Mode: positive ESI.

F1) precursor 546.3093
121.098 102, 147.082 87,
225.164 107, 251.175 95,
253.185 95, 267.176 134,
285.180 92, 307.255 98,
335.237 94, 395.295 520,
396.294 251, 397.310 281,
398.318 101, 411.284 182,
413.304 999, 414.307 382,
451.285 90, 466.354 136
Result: Composition C27H48NO8S+; not identified further. Another ion of the same compound would help confirm this. Elutes at 2.6 min.

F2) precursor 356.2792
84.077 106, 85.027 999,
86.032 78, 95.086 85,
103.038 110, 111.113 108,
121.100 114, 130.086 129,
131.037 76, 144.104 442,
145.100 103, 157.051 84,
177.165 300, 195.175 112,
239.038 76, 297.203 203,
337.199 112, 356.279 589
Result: Ion formula probably C20H38NO4+. Elutes at 2.8 min.

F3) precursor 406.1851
84.042 99, 107.086 141 <C8H11+>,
121.102 82 <C9H13+>, 133.096 85,
135.120 94, 136.085 97,
147.115 92, 151.116 99,
173.097 84, 188.107 101 <C12H14NO+>,
200.106 169 <C13H14NO+>, 202.156 82,
205.160 111, 213.123 100,
214.125 191, 230.155 999 <C15H20NO+>,
231.154 174, 387.172 82
Result: Ion formula probably C21H28NO7+. Confidence 0.56. Elutes at 2.3 min.

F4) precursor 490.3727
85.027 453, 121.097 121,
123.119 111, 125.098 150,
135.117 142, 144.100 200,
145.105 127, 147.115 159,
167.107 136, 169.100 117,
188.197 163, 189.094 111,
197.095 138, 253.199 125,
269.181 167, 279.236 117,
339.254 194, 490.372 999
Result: Ion formula probably C26H52NO7+. This scan alone may not settle the call. Elutes at 2.6 min.

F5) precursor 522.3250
122.025 346, 145.067 404,
145.100 447, 147.117 288 <C11H15+>,
173.132 288 <C13H17+>, 177.127 362 <C12H17O+>,
185.134 332 <C14H17+>, 187.150 420 <C11H23S+>,
209.134 334 <C16H17+>, 269.191 313 <C19H25O+>,
343.188 315, 363.266 999 <C26H35O+>,
381.280 871 <C26H37O2+>, 399.290 618,
413.250 764 <C26H37O2S+>, 414.251 358,
502.295 387, 503.297 301
Result: Ion formula probably C29H48NO5S+. Confidence 0.54. Elutes at 2.4 min.

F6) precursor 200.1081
96.940 70, 106.064 168,
107.079 118, 108.003 84,
108.045 175 <C6H6NO+ loss of C7H8>, 109.051 999 <C6H7NO+•>,
140.042 70, 140.953 70,
153.071 139, 155.084 68,
157.089 86, 167.071 154,
168.084 54, 178.963 79,
184.079 116, 196.069 73,
200.107 95 <C13H14NO+ precursor>
Result: Ion C13H14NO+, likely [M+H]+ of C13H13NO; structure open. Likely class: Benzene and substituted derivatives. This scan alone may not settle the call. Confidence 0.84. Elutes at 2.8 min.

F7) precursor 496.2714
120.081 186 <C8H10N+>, 126.022 999 <C2H8NO3S+>,
157.101 194 <C12H13+>, 159.117 200 <C12H15+>,
183.118 271 <C14H15+>, 185.133 238 <C14H17+>,
199.149 323 <C15H19+>, 201.164 200 <C15H21+>,
208.064 506 <C7H14NO4S+>, 209.132 586 <C16H17+>,
213.163 223 <C16H21+>, 225.165 211,
227.144 480 <C16H19O+>, 227.180 187 <C17H23+>,
319.241 267 <C24H31+>, 335.234 236,
337.252 574 <C24H33O+>, 462.265 516
Result: Likely CC(CCC(=O)NCCS(=O)(=O)O)C1CCC2C3C(O)CC4CC(O)CCC4(C)C3CC(=O)C12C or a close isomer (C26H43NO7S, [M+H-H2O]+). Confidence 0.75. Elutes at 2.2 min.

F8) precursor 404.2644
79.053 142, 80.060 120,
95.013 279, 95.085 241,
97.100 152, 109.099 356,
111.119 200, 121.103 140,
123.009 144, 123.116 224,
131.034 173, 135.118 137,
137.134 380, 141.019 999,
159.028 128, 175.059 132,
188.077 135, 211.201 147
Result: Ion formula probably C20H38NO7+. This scan alone may not settle the call. Elutes at 2.9 min.

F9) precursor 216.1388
94.042 116 <C6H6O+•>, 115.058 114,
144.082 144, 145.064 123 <C10H9O+ loss of C4H9N>,
145.087 172, 146.058 134,
147.082 174, 158.059 116 <C10H8NO+ loss of C4H10>,
158.109 137 <C12H14+•>, 159.068 121 <C10H9NO+•>,
159.104 348 <C11H13N+•>, 160.079 153,
172.076 786 <C11H10NO+ loss of C3H8>, 173.084 999 <C11H11NO+•>,
174.086 331, 186.089 132,
188.106 331 <C12H14NO+ loss of C2H4>, 201.117 306
Result: Ion formula probably C14H18NO+. Confidence 0.81. Elutes at 2.4 min.
Ranked candidates for C14H17NO [M+H]+: 2-butan-2-yl-1-methylquinolin-4-one, CCC(C)c1cc(=O)c2ccccc2n1C (0.13); 2-butyl-1-methylquinolin-4-one, CCCCc1cc(=O)c2ccccc2n1C (in silico) (0.04); not listed (0.83)

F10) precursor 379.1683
174.093 58, 176.105 27,
187.102 24, 188.107 90 <C12H14NO+>,
201.116 45, 202.123 999 <C13H16NO+>,
203.126 119, 204.131 20,
216.138 179 <C14H18NO+>, 217.144 45,
234.094 62 <C13H16NOS+>
Result: Ion C19H27N2O4S+, likely [M+H]+ of C19H26N2O4S; structure open. This scan alone may not settle the call. Confidence 0.73. Elutes at 2.3 min.

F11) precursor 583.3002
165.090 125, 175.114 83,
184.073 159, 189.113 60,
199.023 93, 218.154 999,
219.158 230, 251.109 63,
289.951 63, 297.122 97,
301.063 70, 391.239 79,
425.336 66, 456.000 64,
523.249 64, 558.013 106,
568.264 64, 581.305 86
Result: Unassigned. Elutes at 2.8 min.

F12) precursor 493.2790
95.085 170 <C7H11+>, 111.080 340 <C7H11O+>,
119.089 167, 135.117 195 <C10H15+>,
147.117 221 <C11H15+>, 159.116 230 <C12H15+>,
161.134 213, 185.135 180,
189.128 200 <C13H17O+>, 199.148 248 <C15H19+>,
215.180 169 <C16H23+>, 225.163 161 <C17H21+>,
271.206 538 <C19H27O+>, 281.227 625 <C21H29+>,
282.228 205, 299.237 999 <C21H31O+>,
300.239 256, 317.246 404 <C21H33O2+>
Result: Ion formula probably C27H41O8+. Likely class: Steroids and steroid derivatives. Confidence 0.73. Elutes at 2.4 min.
Ranked candidates: CC(=O)C1CCC2C3CC=C4CC(OC5OC(C(=O)O)C(O)C(O)C5O)CCC4(C)C3CCC12C as [M+H]+ (in silico) (0.09); 17alpha-hydroxypregnanolone glucuronide, CC(=O)C1(O)CCC2C3CCC4CC(OC5OC(C(=O)O)C(O)C(O)C5O)CCC4(C)C3CCC21C as [M+H-H2O]+ (0.03); not listed (0.88)

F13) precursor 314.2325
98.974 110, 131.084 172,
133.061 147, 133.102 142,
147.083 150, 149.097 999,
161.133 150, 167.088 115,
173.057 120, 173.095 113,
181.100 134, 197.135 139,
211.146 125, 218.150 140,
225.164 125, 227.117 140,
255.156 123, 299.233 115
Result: Composition C17H32NO4+; not identified further. Elutes at 2.4 min.

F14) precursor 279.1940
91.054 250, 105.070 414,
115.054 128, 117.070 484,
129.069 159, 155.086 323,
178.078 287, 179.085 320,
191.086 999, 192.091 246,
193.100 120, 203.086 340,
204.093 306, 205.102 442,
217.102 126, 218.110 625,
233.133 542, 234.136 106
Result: Low-mass fragments fit 117.070 C9H9+, 105.070 C8H9+, 91.054 C7H7+. Possible markers: 91.054 (benzyl or tropylium). Elutes at 2.4 min.

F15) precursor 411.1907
145.028 61 <C9H5O2+>, 147.044 80 <C9H7O2+>,
161.096 50 <C11H13O+>, 177.055 140 <C10H9O3+>,
178.086 34, 189.092 51,
189.128 134 <C13H17O+>, 190.088 121,
191.094 38, 192.102 29,
204.104 33, 206.117 35,
217.122 136 <C14H17O2+>, 218.118 614 <C13H16NO2+>,
219.122 100, 234.149 999 <C14H20NO2+>,
235.152 194, 258.151 31
Result: Tentatively COc1cc(C=CC(=O)NCCCCNC(=O)C=Cc2ccc(O)cc2)ccc1O (C23H26N2O5, [M+H]+). Likely class: Cinnamic acids and derivatives. This scan alone may not settle the call. Confidence 0.67. Elutes at 2.2 min.
Ranked candidates for C23H26N2O5 [M+H]+: COc1cc(C=CC(=O)NCCCCNC(=O)C=Cc2ccc(O)cc2)ccc1O (0.67); not listed (0.33)

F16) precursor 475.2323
109.101 133 <C8H13+>, 131.084 145,
133.100 121, 143.086 195 <C11H11+>,
145.101 362 <C11H13+>, 146.108 126 <C11H14+•>,
147.116 163 <C11H15+>, 157.100 113,
169.100 209 <C13H13+>, 171.117 999 <C13H15+>,
172.122 228, 173.099 140,
183.117 220 <C14H15+>, 195.117 103 <C15H15+>,
254.202 111 <C19H26+•>, 269.191 267 <C19H25O+>,
299.200 255 <C20H27O2+>, 301.178 114
Result: Ion C26H35O8+, likely [M+H]+ of C26H34O8; structure open. Confidence 0.84. Elutes at 2.4 min.

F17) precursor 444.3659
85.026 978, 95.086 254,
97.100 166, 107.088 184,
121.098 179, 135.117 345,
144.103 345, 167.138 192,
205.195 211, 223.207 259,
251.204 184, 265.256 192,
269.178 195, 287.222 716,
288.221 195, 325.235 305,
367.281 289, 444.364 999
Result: Low-mass fragments fit 135.117 C10H15+, 95.086 C7H11+. Elutes at 3.0 min.

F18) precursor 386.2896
83.089 100, 85.029 179 <C4H5O2+>,
91.054 85 <C7H7+>, 95.085 641 <C7H11+>,
96.088 135, 97.096 151,
101.063 96, 105.064 100,
109.101 999 <C8H13+>, 123.092 81,
123.115 203, 144.099 406,
165.165 343, 183.176 537,
184.181 87, 189.168 83,
207.175 112 <C14H23O+>, 386.289 579 <C21H40NO5+ precursor>
Result: Composition C21H40NO5+; not identified further. This scan alone may not settle the call. Confidence 0.94. Elutes at 2.7 min.

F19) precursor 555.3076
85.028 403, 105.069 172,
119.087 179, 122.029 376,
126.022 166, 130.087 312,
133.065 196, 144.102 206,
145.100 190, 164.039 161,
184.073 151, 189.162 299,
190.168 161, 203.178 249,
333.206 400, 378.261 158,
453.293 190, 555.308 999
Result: Low-mass fragments fit 130.087 C6H12NO2+, 105.069 C8H9+, 85.028 C4H5O2+. Elutes at 2.6 min.

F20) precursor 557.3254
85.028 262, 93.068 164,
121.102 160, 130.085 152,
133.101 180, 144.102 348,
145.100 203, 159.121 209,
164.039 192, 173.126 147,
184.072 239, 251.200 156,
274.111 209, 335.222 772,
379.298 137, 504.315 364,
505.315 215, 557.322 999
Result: Low-mass fragments fit 145.100 C11H13+, 133.101 C10H13+, 121.102 C9H13+, 85.028 C4H5O2+. Elutes at 2.8 min.

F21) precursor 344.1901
87.026 89 <C4H7S+>, 94.065 107 <C6H8N+>,
123.081 110 <C8H11O+>, 133.062 105,
139.021 221 <C7H7OS+>, 141.078 84,
145.101 110 <C11H13+>, 151.112 88 <C10H15O+>,
179.141 259, 219.134 114,
222.185 310 <C14H24NO+>, 223.193 156,
236.103 93, 237.130 95 <C14H21OS+>,
239.146 999 <C14H23OS+>, 240.152 143 <C17H20O+•>,
241.134 97, 258.150 84 <C16H20NO2+ loss of CH10O2S>
Result: Ion formula probably C17H30NO4S+. This scan alone may not settle the call. Confidence 0.66. Elutes at 2.6 min.

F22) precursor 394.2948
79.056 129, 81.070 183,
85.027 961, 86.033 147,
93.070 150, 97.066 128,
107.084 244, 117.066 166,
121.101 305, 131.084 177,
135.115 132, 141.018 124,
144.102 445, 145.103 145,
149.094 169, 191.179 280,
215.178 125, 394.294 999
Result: Ion formula probably C23H40NO4+. This scan alone may not settle the call. Elutes at 3.0 min.

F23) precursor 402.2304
93.070 506 <C7H9+>, 95.086 351 <C7H11+>,
105.070 271 <C8H9+>, 107.086 344 <C8H11+>,
108.010 148, 109.101 219 <C8H13+>,
119.084 173, 121.102 403 <C9H13+>,
126.021 444 <C2H8NO3S+>, 133.101 249 <C10H13+>,
135.118 290 <C10H15+>, 147.119 233,
149.133 406, 161.132 145 <C12H17+>,
163.152 190, 249.221 204 <C17H29O+>,
277.215 999 <C18H29O2+>, 278.214 207 <C14H32NO2S+>
Result: A weak lead: FA 18:3;O amide of taurine, C20H35NO5S, [M+H]+. Confidence 0.59. Elutes at 2.8 min.

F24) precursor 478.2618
105.071 215 <C8H9+>, 126.022 643 <C2H8NO3S+>,
131.085 220 <C10H11+>, 147.081 228 <C10H11O+>,
157.102 213 <C12H13+>, 159.119 224,
161.097 229, 175.111 231 <C12H15O+>,
175.148 231 <C13H19+>, 177.128 399 <C12H17O+>,
197.132 239 <C15H17+>, 199.149 323 <C15H19+>,
208.064 338 <C7H14NO4S+>, 217.159 504 <C15H21O+>,
335.234 539, 353.247 999 <C24H33O2+>,
354.251 230, 478.259 297 <C26H40NO5S+ precursor>
Result: Ion C26H40NO5S+, likely [M+H]+ of C26H39NO5S; structure open. Confidence 0.89. Elutes at 2.5 min.
Ranked candidates: CC(CCC(=O)NCCS(=O)(=O)O)C1CCC2C3C=CC4=CC(=O)CCC4(C)C3CCC12C as [M+H]+ (in silico) (0.17); CC(CCC(=O)NCCS(=O)(=O)O)C1CCC2C3C(O)CC4=CC(=O)CCC4(C)C3CCC12C as [M+H-H2O]+ (0.06); not listed (0.77)

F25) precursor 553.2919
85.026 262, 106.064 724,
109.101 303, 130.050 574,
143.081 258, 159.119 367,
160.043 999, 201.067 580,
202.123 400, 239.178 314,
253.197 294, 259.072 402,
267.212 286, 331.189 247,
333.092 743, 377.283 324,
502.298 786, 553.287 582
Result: Low-mass fragments fit 143.081 C6H11N2O2+, 130.050 C5H8NO3+, 109.101 C8H13+, 106.064 C7H8N+. Elutes at 2.5 min.

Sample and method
Source: Mus musculus
Mass spectrometer: impact
Sample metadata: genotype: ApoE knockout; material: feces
Title: ApoE-Knockout Mice Hypoxia Antibiotics
Repository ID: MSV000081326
